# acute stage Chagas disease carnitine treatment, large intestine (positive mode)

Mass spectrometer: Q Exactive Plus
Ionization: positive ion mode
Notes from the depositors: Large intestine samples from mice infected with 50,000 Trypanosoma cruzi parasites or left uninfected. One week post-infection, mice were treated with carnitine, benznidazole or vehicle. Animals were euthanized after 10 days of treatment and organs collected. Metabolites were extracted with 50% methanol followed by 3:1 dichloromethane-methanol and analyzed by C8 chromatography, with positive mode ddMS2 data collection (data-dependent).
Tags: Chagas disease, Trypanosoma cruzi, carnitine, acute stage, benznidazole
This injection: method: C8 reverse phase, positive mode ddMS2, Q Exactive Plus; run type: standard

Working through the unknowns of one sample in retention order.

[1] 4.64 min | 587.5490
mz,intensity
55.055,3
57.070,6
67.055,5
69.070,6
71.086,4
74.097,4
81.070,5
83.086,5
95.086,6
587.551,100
Tentatively N-[2-(hexadecanoylamino)ethyl]octadecanamide, CCCCCCCCCCCCCCCCCC(=O)NCCNC(=O)CCCCCCCCCCCCCCC or a related isomer (C36H72N2O2, [M+Na]+). This ion alone may not settle the call.

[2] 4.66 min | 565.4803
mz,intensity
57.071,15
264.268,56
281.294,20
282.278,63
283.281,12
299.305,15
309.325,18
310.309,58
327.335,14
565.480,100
Small ions: 57.071 C4H9+. Formula: undetermined. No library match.

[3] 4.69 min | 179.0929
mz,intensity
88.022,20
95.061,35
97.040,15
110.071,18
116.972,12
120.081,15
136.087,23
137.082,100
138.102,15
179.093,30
Losses from the precursor: C2H2O to 137.082, HNCO to 136.087. Likely formula C8H10N4O ([M+H]+, ion C8H11N4O+).

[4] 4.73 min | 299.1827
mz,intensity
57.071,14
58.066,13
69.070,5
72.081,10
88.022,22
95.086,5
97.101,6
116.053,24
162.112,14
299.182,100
Small ions: 72.081 C4H10N+, 58.066 C3H8N+, 57.071 C4H9+. Formula: undetermined. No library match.

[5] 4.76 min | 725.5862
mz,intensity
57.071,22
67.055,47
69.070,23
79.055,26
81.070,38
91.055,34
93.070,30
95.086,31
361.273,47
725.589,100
Small ions: 91.055 C7H7+, 81.070 C6H9+, 67.055 C5H7+. Possible markers: 91.055 (benzyl or tropylium). Formula: undetermined. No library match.

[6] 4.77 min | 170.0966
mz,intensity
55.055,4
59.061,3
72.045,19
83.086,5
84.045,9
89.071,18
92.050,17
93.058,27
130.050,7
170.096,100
Losses from the precursor: C6H6 to 92.050. Ion formula C12H12N+; adduct and structure open.

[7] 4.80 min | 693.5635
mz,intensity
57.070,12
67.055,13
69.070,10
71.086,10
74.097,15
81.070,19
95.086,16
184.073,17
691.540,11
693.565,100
Small ions: 95.086 C7H11+, 81.070 C6H9+, 74.097 C4H12N+. Formula: undetermined. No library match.

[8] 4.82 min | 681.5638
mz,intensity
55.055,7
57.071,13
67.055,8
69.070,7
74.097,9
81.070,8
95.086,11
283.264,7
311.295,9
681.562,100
Small ions: 95.086 C7H11+, 74.097 C4H12N+, 57.071 C4H9+. Formula: undetermined. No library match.
